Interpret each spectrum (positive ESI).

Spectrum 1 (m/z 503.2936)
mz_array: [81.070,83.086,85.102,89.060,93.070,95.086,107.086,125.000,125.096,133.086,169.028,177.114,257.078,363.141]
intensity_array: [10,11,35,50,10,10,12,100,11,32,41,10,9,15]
Low-mass fragments fit 125.096 C8H13O+, 107.086 C8H11+, 95.086 C7H11+, 93.070 C7H9+, 89.060 C4H9O2+, 85.102 C6H13+, 83.086 C6H11+, 81.070 C6H9+. Often a marker: 89.060 (polyethylene glycol unit); isomers are possible. RT = 4.7 min

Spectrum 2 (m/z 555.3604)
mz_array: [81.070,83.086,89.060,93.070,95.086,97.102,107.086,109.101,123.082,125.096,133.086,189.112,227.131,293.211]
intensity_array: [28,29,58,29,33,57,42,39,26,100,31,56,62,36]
Low-mass fragments fit 125.096 C8H13O+, 109.101 C8H13+, 107.086 C8H11+, 97.102 C7H13+, 95.086 C7H11+, 93.070 C7H9+, 89.060 C4H9O2+, 83.086 C6H11+, 81.070 C6H9+. Often a marker: 89.060 (polyethylene glycol unit); isomers are possible. RT = 4.8 min

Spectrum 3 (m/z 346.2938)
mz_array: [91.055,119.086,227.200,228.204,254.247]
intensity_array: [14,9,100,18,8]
Tentative formulas, best first: C19H40NO4+ (79% of fragment height). Top candidate: [M+NH4]+ of C19H36O4. Under C19H40NO4+: peaks explained: 254.247 C16H32NO+, 227.200 C14H27O2+, 119.086 C9H11+, 91.055 C7H7+. RT = 4.8 min

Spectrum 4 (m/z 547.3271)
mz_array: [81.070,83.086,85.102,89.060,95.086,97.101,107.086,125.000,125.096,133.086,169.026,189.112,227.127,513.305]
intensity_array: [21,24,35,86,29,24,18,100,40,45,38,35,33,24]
Low-mass fragments fit 107.086 C8H11+, 97.101 C7H13+, 95.086 C7H11+, 89.060 C4H9O2+, 85.102 C6H13+, 83.086 C6H11+, 81.070 C6H9+. Often a marker: 89.060 (polyethylene glycol unit); isomers are possible. RT = 4.8 min

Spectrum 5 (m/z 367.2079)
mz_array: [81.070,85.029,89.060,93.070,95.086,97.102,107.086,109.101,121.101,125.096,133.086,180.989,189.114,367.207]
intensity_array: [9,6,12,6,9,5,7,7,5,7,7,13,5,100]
ann: ["C6H9+","C4H5O2+","C4H9O2+","C7H9+","C7H11+","C7H13+","C8H11+","C8H13+","C9H13+","C8H13O+",null,null,null,"precursor"]
Ion C18H32NaO6+, likely [M+Na]+ of C18H32O6; structure open. Another ion of the same compound would help confirm this. RT = 4.9 min

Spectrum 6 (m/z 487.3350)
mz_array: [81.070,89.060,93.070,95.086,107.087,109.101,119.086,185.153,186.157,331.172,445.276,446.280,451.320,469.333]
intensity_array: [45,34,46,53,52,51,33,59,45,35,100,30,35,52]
Low-mass fragments fit 119.086 C9H11+, 109.101 C8H13+, 95.086 C7H11+, 93.070 C7H9+, 89.060 C4H9O2+, 81.070 C6H9+. Often a marker: 89.060 (polyethylene glycol unit); isomers are possible. RT = 4.9 min

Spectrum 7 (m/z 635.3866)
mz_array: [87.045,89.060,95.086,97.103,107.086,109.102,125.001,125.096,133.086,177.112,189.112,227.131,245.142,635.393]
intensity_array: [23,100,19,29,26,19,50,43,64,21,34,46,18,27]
Low-mass fragments fit 125.096 C8H13O+, 109.102 C8H13+, 107.086 C8H11+, 95.086 C7H11+, 89.060 C4H9O2+, 87.045 C4H7O2+. Often a marker: 89.060 (polyethylene glycol unit); isomers are possible. RT = 4.9 min

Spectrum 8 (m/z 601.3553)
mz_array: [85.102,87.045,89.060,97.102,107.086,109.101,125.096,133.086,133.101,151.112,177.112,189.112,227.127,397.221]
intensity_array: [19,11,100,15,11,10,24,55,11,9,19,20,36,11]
Low-mass fragments fit 125.096 C8H13O+, 109.101 C8H13+, 107.086 C8H11+, 97.102 C7H13+, 89.060 C4H9O2+, 87.045 C4H7O2+, 85.102 C6H13+. Often a marker: 89.060 (polyethylene glycol unit); isomers are possible. Tentative formulas, best first: C31H53O11+ (100% of fragment height). RT = 5.0 min

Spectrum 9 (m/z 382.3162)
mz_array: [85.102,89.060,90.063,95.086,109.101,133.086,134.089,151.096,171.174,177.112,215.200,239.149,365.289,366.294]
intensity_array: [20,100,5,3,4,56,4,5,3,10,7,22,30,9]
ann: ["C6H13+","C4H9O2+",null,null,null,null,null,"C6H15O4+",null,"C8H17O4+",null,"C10H23O6+","C19H41O6+ (NH3 lost)",null]
[M+NH4]+ of C19H40O6; a weak lead is 3,6,9,12,15-Pentaoxatetracosan-1-ol, CCCCCCCCCOCCOCCOCCOCCOCCO or something close to it. Class: Organooxygen compounds. RT = 5.1 min.
Chance of each structure for C19H40O6 [M+NH4]+: 0.32 3,6,9,12,15-Pentaoxatetracosan-1-ol, CCCCCCCCCOCCOCCOCCOCCOCCO | 0.68 none of these

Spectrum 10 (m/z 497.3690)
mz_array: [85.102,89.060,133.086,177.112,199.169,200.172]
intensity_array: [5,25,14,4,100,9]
ann: ["C6H13+","C4H9O2+",null,null,"C12H23O2+",null]
Ion formula probably C25H53O9+. Class: Organooxygen compounds. This scan alone may not settle the call. RT = 5.1 min

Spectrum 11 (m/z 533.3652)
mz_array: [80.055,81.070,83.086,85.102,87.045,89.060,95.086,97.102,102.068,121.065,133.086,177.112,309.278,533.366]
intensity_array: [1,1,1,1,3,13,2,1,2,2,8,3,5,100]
ann: [null,"C6H9+","C6H11+","C6H13+","C4H7O2+","C4H9O2+","C7H11+","C7H13+",null,"C8H9O+",null,"C8H17O4+","C18H38NaO2+","precursor"]
[M+Na]+ of C26H54O9; a weak lead is CCCCCCCCCCOCCOCCOCCOCCOCCOCCOCCOCCO or something close to it. Class: Organooxygen compounds. Another ion of the same compound would help confirm this. RT = 5.2 min

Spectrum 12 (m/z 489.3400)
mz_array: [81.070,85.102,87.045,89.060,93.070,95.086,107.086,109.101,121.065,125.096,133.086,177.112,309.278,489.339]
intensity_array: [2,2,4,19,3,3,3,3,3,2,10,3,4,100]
ann: ["C6H9+","C6H13+","C4H7O2+","C4H9O2+","C7H9+","C7H11+","C8H11+","C8H13+","C8H9O+","C8H13O+",null,"C8H17O4+","C18H38NaO2+","precursor"]
[M+Na]+ of C24H50O8; a weak lead is CCCCCCCCCCOCCOCCOCCOCCOCCOCCOCCO or something close to it. Class: Organooxygen compounds. Another ion of the same compound would help confirm this. RT = 5.3 min

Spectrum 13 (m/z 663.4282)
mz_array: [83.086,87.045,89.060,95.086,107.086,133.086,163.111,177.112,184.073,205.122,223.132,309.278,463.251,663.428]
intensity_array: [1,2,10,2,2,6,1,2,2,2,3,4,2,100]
ann: ["C6H11+","C4H7O2+","C4H9O2+","C7H11+","C8H11+",null,"C11H15O+","C8H17O4+","C9H12O4+•","C13H17O2+","C13H19O3+",null,"C20H40NaO10+","precursor"]
Likely CCCCCCCCCCCC(=O)OCCOCCOCCOCCOCCOCCOCCOCCOCCOCCO or a close isomer (C32H64O12, [M+Na]+). Class: Fatty Acyls. Another ion of the same compound would help confirm this. RT = 5.4 min

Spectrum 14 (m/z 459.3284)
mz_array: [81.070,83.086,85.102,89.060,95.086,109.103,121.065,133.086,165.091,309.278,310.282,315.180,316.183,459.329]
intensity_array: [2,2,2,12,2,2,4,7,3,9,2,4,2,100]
Low-mass fragments fit 121.065 C8H9O+, 95.086 C7H11+, 89.060 C4H9O2+, 85.102 C6H13+, 83.086 C6H11+, 81.070 C6H9+. Often a marker: 89.060 (polyethylene glycol unit); isomers are possible. RT = 5.4 min

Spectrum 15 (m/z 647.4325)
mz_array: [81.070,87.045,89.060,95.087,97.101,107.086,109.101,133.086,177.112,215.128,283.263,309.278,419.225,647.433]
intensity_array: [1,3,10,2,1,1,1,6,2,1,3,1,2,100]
ann: ["C6H9+","C4H7O2+","C4H9O2+",null,"C7H13+","C8H11+","C8H13+",null,"C8H17O4+","C11H19O4+","C18H35O2+",null,"C18H36NaO9+","precursor"]
Ion formula probably C32H64NaO11+. Another ion of the same compound would help confirm this. RT = 5.6 min

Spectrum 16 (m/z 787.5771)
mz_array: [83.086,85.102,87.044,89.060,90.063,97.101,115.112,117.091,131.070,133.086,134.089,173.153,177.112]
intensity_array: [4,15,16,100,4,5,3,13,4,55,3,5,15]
ann: [null,"C6H13+","C4H7O2+","C4H9O2+",null,"C7H13+",null,"C6H13O2+",null,null,null,"C10H21O2+","C8H17O4+"]
[M+H]+ of C40H82O14; a weak lead is CCCCCCCCCCCCCCOCCOCCOCCOCCOCCOCCOCCOCCOCCOCCOCCOCCOCCO or something close to it. Class: Organooxygen compounds. RT = 5.7 min.
Chance of each structure for C40H82O14 [M+H]+: 0.62 CCCCCCCCCCCCCCOCCOCCOCCOCCOCCOCCOCCOCCOCCOCCOCCOCCOCCO | 0.38 none of these

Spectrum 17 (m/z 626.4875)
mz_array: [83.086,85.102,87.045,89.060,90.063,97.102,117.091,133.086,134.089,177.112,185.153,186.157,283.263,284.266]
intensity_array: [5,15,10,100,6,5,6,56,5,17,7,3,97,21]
Low-mass fragments fit 117.091 C6H13O2+, 97.102 C7H13+, 89.060 C4H9O2+, 87.045 C4H7O2+, 85.102 C6H13+. Often a marker: 89.060 (polyethylene glycol unit); isomers are possible. RT = 5.8 min

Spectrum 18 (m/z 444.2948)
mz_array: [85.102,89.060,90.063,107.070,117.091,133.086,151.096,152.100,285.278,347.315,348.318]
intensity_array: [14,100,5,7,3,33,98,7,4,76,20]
Low-mass fragments fit 107.070 C4H11O3+, 89.060 C4H9O2+, 85.102 C6H13+. Often a marker: 89.060 (polyethylene glycol unit); isomers are possible. RT = 5.9 min

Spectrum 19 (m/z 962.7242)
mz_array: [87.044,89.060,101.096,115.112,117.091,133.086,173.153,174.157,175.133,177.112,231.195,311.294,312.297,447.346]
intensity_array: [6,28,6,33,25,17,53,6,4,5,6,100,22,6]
Low-mass fragments fit 117.091 C6H13O2+, 115.112 C7H15O+, 101.096 C6H13O+, 89.060 C4H9O2+, 87.044 C4H7O2+. Often a marker: 89.060 (polyethylene glycol unit); isomers are possible. RT = 6.0 min

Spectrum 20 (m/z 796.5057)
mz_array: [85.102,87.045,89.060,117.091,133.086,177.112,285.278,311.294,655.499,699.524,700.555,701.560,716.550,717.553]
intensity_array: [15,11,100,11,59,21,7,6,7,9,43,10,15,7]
ann: ["C6H13+","C4H7O2+","C4H9O2+","C6H13O2+",null,"C8H17O4+","C18H37O2+","C20H39O2+","C34H71O11+","C36H75O12+ (H3NO3S lost)",null,null,null,null]
[M+NH4]+ of C36H74O15S; a weak lead is CCCCCCCCCCCCCCOCCOCCOCCOCCOCCOCCOCCOCCOCCOCCOCCOS(=O)(=O)O or something close to it. RT = 6.1 min.
Chance of each structure for C36H74O15S [M+NH4]+: 0.54 CCCCCCCCCCCCCCOCCOCCOCCOCCOCCOCCOCCOCCOCCOCCOCCOS(=O)(=O)O | 0.46 none of these

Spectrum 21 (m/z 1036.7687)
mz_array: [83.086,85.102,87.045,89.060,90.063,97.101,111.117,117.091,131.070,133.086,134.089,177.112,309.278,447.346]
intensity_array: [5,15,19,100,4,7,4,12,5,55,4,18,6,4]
ann: ["C6H11+","C6H13+","C4H7O2+","C4H9O2+",null,"C7H13+",null,"C6H13O2+","C6H11O3+",null,null,"C8H17O4+","C20H37O2+",null]
Ion C52H110NO18+, likely [M+NH4]+ of C52H106O18; structure open. RT = 6.2 min.
Chance of each structure for C52H106O18 [M+NH4]+: 0.48 CCCCCCCCCCCCCCCCCCOCCOCCOCCOCCOCCOCCOCCOCCOCCOCCOCCOCCOCCOCCOCCOCCOCCO | 0.52 none of these

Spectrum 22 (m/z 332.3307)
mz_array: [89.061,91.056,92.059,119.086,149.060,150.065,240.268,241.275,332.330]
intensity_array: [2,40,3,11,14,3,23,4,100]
Composition C23H42N+; not identified further. RT = 6.7 min

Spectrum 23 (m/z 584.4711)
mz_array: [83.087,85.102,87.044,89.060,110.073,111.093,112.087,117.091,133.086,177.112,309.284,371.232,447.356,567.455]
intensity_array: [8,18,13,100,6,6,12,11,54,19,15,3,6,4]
ann: [null,"C6H13+","C4H7O2+","C4H9O2+",null,null,null,"C6H13O2+",null,"C8H17O4+",null,null,null,null]
[M+NH4]+ of C30H62O9; a weak lead is CCCCCCCCCCCCCCOCCOCCOCCOCCOCCOCCOCCOCCO or something close to it. Class: Organooxygen compounds. RT = 6.7 min.
Chance of each structure for C30H62O9 [M+NH4]+: 0.63 CCCCCCCCCCCCCCOCCOCCOCCOCCOCCOCCOCCOCCO | 0.37 none of these

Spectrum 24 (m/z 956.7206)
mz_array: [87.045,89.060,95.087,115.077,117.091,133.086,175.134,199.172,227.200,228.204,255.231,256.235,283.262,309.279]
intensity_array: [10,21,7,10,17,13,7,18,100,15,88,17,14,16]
ann: [null,"C4H9O2+",null,null,"C6H13O2+",null,null,null,"C14H27O2+",null,"C16H31O2+",null,"C18H35O2+","C20H37O2+"]
Ion C50H102NO15+, likely [M+NH4]+ of C50H98O15; structure open. Class: Glycerolipids. RT = 6.8 min.
Chance of each structure for C50H98O15 [M+NH4]+: 0.22 CCCCCCCCCCCCCC(=O)OCCOCCOCCOCCOCCOCCOCCOCCOCCOCCOCCOCCOC(=O)CCCCCCCCCCC (in silico) | 0.78 none of these

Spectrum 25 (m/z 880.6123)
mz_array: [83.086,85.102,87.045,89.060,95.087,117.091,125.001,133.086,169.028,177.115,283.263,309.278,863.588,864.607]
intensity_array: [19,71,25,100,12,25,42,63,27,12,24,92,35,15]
Neutral losses: NH3 to 863.588. Low-mass fragments fit 117.091 C6H13O2+, 89.060 C4H9O2+, 87.045 C4H7O2+, 85.102 C6H13+, 83.086 C6H11+. Often a marker: 89.060 (polyethylene glycol unit); isomers are possible. RT = 6.9 min

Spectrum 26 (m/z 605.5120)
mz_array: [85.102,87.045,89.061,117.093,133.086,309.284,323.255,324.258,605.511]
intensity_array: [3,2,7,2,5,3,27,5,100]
ann: ["C6H13+",null,null,null,null,null,"C18H36NaO3+",null,"precursor"]
Ion C36H70NaO5+, likely [M+Na]+ of C36H70O5; structure open. Another ion of the same compound would help confirm this. RT = 7.2 min

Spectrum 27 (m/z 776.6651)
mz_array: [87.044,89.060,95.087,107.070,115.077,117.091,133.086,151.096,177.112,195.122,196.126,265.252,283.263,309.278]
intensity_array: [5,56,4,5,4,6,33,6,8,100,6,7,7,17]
Low-mass fragments fit 107.070 C4H11O3+, 89.060 C4H9O2+. Often a marker: 89.060 (polyethylene glycol unit); isomers are possible. RT = 7.3 min

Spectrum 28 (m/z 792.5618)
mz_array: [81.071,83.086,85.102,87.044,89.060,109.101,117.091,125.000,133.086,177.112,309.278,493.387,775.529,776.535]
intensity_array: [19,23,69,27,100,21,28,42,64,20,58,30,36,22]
Low-mass fragments fit 117.091 C6H13O2+, 109.101 C8H13+, 89.060 C4H9O2+, 87.044 C4H7O2+, 85.102 C6H13+, 83.086 C6H11+, 81.071 C6H9+. Often a marker: 89.060 (polyethylene glycol unit); isomers are possible. RT = 7.3 min

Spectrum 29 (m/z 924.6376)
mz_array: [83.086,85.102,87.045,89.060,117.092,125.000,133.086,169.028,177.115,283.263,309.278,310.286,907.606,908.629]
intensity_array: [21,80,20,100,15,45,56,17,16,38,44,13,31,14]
ann: ["C6H11+","C6H13+",null,"C4H9O2+",null,"C2H6O4P+",null,null,"C11H15NO+•","C18H35O2+","C20H37O2+",null,null,null]
Ion C44H95NO16P+, likely [M+NH4]+ of C44H91O16P; structure open. RT = 7.4 min.
Chance of each structure for C44H91O16P [M+NH4]+: 0.20 CCCCCCCCCCOCCOCCOCCOCCOCCOCCOP(=O)(O)OCCOCCOCCOCCOCCOCCOCCCCCCCCCC | 0.03 CCCCCCCCCCOCCOCCOCCOCCOCCOCCOCCOCCOCCOCCOCCOCCOP(=O)(O)OCCCCCCCCCC (in silico) | 0.77 none of these

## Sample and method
Source given for the study: environmental samples
Mass spectrometer: Q Exactive
Study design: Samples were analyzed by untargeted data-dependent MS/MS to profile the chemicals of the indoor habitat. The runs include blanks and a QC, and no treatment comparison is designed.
Material: surface swab
Extract: 50% ethanol swab
Setting: roommates apartment
Title: MS Human Habitat Group 4
